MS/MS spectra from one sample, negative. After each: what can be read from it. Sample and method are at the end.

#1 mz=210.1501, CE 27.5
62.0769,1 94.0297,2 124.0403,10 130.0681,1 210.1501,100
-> Fragments: 124.0403 C6H6NO2-, 94.0297 C5H4NO-. C12H20NO2-; most likely C12H21NO2 as [M-H]-. No structure assigned.
Structure candidates for C12H21NO2 [M-H]-, most likely first: 3-(3,3-dimethylbutyl)-3-methylpiperidine-2,5-dione, CC(C)(C)CCC1(C)CC(=O)CNC1=O 7%; 3-butyl-3-propan-2-ylpiperidine-2,5-dione, CCCCC1(C(C)C)CC(=O)CNC1=O 3%; something else 90%

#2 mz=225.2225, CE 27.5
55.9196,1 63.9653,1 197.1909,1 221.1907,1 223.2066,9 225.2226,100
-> Losses from the precursor: C2H4 to 197.1909. C15H29O-; most likely C15H30O as [M-H]-. No structure assigned.

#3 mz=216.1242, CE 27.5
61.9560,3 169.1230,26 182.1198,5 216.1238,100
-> Composition C10H18NO4-; not identified further.

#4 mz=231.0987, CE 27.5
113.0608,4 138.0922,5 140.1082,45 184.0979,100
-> Fragment formulas: 140.1082 C8H14NO-, 138.0922 C8H12NO-, 113.0608 C6H9O2-. Best ion formula, uncertain: C9H15N2O5-.

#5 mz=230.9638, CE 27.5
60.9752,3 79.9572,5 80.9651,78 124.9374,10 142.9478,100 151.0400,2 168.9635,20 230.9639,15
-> Best ion formula, uncertain: C4H7O7S2-.

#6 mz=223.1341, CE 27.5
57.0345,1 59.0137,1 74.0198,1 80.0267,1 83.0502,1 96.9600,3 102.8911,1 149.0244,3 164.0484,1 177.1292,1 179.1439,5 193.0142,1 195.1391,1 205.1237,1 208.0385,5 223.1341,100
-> Losses from the precursor: H2O to 205.1237, CO to 195.1391, CO2 to 179.1439, CH2O2 to 177.1292. Fragments: 205.1237 C13H17O2-, 179.1439 C12H19O-, 177.1292 C12H17O-, 83.0502 C5H7O-. Composition C13H19O3-; not identified further.

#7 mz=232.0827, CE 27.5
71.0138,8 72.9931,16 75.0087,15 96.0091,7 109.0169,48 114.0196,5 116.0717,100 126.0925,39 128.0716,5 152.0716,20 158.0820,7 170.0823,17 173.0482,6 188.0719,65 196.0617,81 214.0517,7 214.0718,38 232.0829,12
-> Losses from the precursor: H2O to 214.0718, 2 H2O to 196.0617. Peaks explained: 214.0718 C9H12NO5-, 196.0617 C9H10NO4-, 170.0823 C8H12NO3-, 152.0716 C8H10NO2-, 126.0925 C7H12NO-, 116.0717 C5H10NO2-. Likely CC(C)C(NC(=O)C(O)CC(=O)O)C(=O)O (C9H15NO6, [M-H]-). Likely class: Carboxylic acids and derivatives.
Structure candidates for C9H15NO6 [M-H]-, most likely first: CC(C)C(NC(=O)C(O)CC(=O)O)C(=O)O 71%; something else 29%

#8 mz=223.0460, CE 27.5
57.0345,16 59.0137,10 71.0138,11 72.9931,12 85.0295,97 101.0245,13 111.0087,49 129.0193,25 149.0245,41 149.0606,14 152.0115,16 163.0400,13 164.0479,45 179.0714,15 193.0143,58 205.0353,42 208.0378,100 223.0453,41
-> Losses from the precursor: H2O to 205.0353. By mass alone: 101.0245 C4H5O3-, 85.0295 C4H5O2-, 57.0345 C3H5O-. No confident formula. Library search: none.

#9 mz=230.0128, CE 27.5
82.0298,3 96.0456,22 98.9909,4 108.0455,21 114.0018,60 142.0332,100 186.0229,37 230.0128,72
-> Losses from the precursor: CO2 to 186.0229. [M-H]- of C8H9NO5S; best candidate, uncertain: O=C(O)C1CSC2(C(=O)O)CCC(=O)N12. Likely class: Carboxylic acids and derivatives.
Structure candidates for C8H9NO5S [M-H]-, most likely first: O=C(O)C1CSC2(C(=O)O)CCC(=O)N12 54%; something else 46%

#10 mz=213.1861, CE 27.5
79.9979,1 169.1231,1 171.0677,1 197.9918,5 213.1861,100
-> C13H25O2-; most likely C13H26O2 as [M-H]-. No structure assigned.

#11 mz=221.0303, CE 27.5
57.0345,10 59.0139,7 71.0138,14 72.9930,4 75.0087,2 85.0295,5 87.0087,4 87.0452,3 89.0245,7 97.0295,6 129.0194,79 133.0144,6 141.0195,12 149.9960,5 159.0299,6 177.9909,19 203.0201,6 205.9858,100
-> C7H9O8-; most likely C7H10O8 as [M-H]-. No structure assigned.

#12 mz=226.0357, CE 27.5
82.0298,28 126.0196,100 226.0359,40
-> Fragment formulas: 126.0196 C5H4NO3-, 82.0298 C4H4NO-. C9H8NO6-; most likely C9H9NO6 as [M-H]-. No structure assigned.

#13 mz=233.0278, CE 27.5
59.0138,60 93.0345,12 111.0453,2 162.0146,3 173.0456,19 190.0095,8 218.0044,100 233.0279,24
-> Main product ions: 93.0345 C6H5O-, 59.0138 C2H3O2-. C12H9O3S-; most likely C12H10O3S as [M-H]-. No structure assigned.
Structure candidates for C12H10O3S [M-H]-, most likely first: 2-hydroxy-3-methoxy-5-thiophen-2-ylbenzaldehyde, COc1cc(-c2cccs2)cc(C=O)c1O 4%; 4-(3-hydroxy-4-methoxyphenyl)thiophene-3-carbaldehyde, COc1ccc(-c2cscc2C=O)cc1O 4%; 2-hydroxy-3-methoxy-5-thiophen-3-ylbenzaldehyde, COc1cc(-c2ccsc2)cc(C=O)c1O 4%; something else 88%

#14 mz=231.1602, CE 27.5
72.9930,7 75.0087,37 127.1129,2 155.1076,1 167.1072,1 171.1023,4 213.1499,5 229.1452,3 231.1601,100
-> Losses from the precursor: H2O to 213.1499. Fragment formulas: 213.1499 C12H21O3-, 75.0087 C2H3O3-, 72.9930 C2HO3-. Tentatively 2,3-dihydroxydodecanoic acid, CCCCCCCCCC(O)C(O)C(=O)O or a related isomer (C12H24O4, [M-H]-).
Structure candidates for C12H24O4 [M-H]-, most likely first: 2,3-dihydroxydodecanoic acid, CCCCCCCCCC(O)C(O)C(=O)O 63%; something else 37%

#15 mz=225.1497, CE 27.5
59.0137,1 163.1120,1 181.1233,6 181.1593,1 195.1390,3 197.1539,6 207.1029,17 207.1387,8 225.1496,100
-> Losses from the precursor: H2O to 207.1387, CO to 197.1539, CH2O to 195.1390. Composition C13H21O3-; not identified further.

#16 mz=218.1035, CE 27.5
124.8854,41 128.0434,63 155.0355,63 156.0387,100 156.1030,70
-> Fragments: 156.1030 C8H14NO2-, 155.0355 C7H7O4-. Best ion formula, uncertain: C9H16NO5-. Some main peaks are unassigned, so the spectrum may be mixed.

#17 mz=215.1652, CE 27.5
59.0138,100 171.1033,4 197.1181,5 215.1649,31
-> Best ion formula, uncertain: C12H23O3-.

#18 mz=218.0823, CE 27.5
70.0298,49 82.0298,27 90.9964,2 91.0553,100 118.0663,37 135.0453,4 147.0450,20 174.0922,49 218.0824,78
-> Losses from the precursor: CO2 to 174.0922. Main product ions: 174.0922 C11H12NO-, 91.0553 C7H7-, 70.0298 C3H4NO-. Likely 3-phenyl-2-(prop-2-enoylamino)propanoic acid, C=CC(=O)NC(Cc1ccccc1)C(=O)O (C12H13NO3, [M-H]-). Likely class: Carboxylic acids and derivatives.
Structure candidates for C12H13NO3 [M-H]-, most likely first: 3-phenyl-2-(prop-2-enoylamino)propanoic acid, C=CC(=O)NC(Cc1ccccc1)C(=O)O 83%; 2-(2H-1,3-oxazol-3-yl)-3-phenylpropanoic acid, O=C(O)C(Cc1ccccc1)N1C=COC1 3%; something else 14%

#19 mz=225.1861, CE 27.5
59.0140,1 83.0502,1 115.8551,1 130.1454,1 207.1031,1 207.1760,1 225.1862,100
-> Losses from the precursor: H2O to 207.1760. Composition C14H25O2-; not identified further.

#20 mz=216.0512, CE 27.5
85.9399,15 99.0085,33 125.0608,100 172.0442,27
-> Assigned ions: 125.0608 C7H9O2-, 99.0085 C4H3O3-. C8H10NO6-; most likely C8H11NO6 as [M-H]-. No structure assigned.
Structure candidates for C8H11NO6 [M-H]-, most likely first: 2-(3-nitrobut-1-enyl)butanedioic acid, CC(C=CC(CC(=O)O)C(=O)O)[N+](=O)[O-] 9%; O=C(O)CCC(=O)OCC1CNC(=O)O1 4%; something else 87%

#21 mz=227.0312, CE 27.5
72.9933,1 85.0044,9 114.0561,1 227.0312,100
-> Best ion formula, uncertain: C8H7N2O6-.

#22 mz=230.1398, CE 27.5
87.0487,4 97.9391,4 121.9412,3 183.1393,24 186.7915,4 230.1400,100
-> Composition C11H20NO4-; not identified further.

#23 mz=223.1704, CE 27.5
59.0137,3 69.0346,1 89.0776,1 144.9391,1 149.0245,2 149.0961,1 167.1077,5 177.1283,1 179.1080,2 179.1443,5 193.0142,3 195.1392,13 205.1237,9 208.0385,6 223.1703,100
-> Losses from the precursor: C2H4 to 195.1392, C4H8 to 167.1077. C14H23O2-; most likely C14H24O2 as [M-H]-. No structure assigned.

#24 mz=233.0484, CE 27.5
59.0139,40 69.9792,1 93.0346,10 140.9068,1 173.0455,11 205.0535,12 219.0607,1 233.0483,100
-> Losses from the precursor: CO to 205.0535. Best ion formula, uncertain: C9H13O5S-.

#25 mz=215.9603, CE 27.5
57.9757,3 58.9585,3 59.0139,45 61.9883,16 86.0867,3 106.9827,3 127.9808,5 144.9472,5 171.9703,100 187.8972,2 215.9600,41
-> Likely inorganic or metal-containing ion.

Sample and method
Source given for the study: Coptis chinensis
Acquired on: Q Exactive
Project: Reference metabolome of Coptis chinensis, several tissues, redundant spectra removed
